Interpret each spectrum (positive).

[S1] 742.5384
602.5252 100 C35H73NO4P+ (C6H4O4 lost)
147.1087 23
734.1548 15
251.2957 15
147.0960 15
419.3451 15
295.1853 14
148.1098 12
120.8968 10
114.0485 9
202.0777 5
-> C41H77NO8P+; most likely C41H76NO8P as [M+H]+. No structure assigned. Class: Glycerophospholipids. Estimated probability 0.80. Retention 11.5 min.

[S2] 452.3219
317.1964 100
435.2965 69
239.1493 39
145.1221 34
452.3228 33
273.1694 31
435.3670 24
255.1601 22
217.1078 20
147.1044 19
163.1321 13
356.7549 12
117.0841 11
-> Tentative composition C22H46NO8+. Retention 11.5 min.

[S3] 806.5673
624.4969 100
146.9792 91
720.4531 53
602.5143 36 C38H68NO4+
748.4922 19
623.4912 15
147.1009 11 C7H15O3+
330.0993 11
283.6864 10
114.8771 7
112.0100 6
-> Tentative composition C44H82NNaO8P+. Class: Glycerophospholipids. A better scan would help confirm this. Estimated probability 0.72. Retention 11.5 min.

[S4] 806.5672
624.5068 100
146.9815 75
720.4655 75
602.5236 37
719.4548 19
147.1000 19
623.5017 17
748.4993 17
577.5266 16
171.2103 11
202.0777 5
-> Tentative composition C46H81NO8P+. A better scan would help confirm this. Retention 11.5 min.

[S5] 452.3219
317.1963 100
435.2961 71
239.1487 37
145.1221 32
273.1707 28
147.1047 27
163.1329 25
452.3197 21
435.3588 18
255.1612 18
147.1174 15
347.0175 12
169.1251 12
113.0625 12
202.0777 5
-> Tentative composition C22H46NO8+. Retention 11.5 min.

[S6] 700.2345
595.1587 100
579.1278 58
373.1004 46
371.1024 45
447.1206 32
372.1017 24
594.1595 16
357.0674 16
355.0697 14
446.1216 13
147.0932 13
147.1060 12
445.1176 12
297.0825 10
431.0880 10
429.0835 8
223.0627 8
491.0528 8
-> Likely siloxane background ion. A better scan would help confirm this. Estimated probability 0.93. Retention 11.5 min.

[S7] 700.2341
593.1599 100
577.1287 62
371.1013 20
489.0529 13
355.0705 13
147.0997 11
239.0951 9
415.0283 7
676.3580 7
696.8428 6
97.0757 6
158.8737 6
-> Likely siloxane background ion. A better scan would help confirm this. Estimated probability 0.93. Retention 11.5 min.

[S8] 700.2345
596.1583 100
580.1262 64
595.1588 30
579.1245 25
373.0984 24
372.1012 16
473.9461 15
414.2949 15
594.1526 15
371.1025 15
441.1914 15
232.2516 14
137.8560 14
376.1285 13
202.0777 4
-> Likely siloxane background ion. A better scan would help confirm this. Estimated probability 0.93. Retention 11.5 min.

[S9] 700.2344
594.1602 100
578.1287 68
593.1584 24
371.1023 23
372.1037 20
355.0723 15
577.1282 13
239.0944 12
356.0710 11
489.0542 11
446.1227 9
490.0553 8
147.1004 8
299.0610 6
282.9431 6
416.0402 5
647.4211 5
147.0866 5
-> Likely siloxane background ion. A better scan would help confirm this. Estimated probability 0.93. Retention 11.5 min.

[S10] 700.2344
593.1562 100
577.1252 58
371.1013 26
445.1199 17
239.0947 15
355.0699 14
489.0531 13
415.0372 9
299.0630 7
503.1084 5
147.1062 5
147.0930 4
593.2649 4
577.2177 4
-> Likely siloxane background ion. A better scan would help confirm this. Estimated probability 0.93. Retention 11.5 min.

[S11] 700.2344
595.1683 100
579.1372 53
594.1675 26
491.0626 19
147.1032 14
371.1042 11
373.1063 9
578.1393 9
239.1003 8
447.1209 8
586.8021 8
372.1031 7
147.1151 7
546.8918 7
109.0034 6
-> Likely siloxane background ion. A better scan would help confirm this. Estimated probability 0.93. Retention 11.5 min.

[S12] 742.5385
602.5148 100 C38H68NO4+ (C3H9O4P lost)
147.0968 12
601.5096 11
147.1089 9
372.7985 7
91.0714 5
-> C41H77NO8P+; most likely C41H76NO8P as [M+H]+. No structure assigned. Class: Glycerophospholipids. Estimated probability 0.74. Retention 11.5 min.

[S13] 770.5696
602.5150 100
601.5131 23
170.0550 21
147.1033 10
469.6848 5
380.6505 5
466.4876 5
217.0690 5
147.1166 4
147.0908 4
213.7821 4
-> Composition C43H81NO8P+; not identified further. A better scan would help confirm this. Retention 11.5 min.

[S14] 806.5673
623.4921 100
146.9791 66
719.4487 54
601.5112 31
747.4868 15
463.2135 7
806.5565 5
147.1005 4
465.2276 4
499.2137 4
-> Tentative composition C44H82NNaO8P+. A better scan would help confirm this. Retention 11.5 min.

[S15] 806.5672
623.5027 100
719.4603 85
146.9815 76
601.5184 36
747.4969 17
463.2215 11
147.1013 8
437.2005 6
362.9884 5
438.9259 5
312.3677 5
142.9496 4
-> Tentative composition C46H81NO8P+. A better scan would help confirm this. Retention 11.5 min.

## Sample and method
Mass spectrometer: Orbitrap ID-X
Run type: pooled QC
Method: reverse phase, positive mode, MS/MS without DDA, Orbitrap ID-X
Study: Komagataella phaffii lipids RP IDX
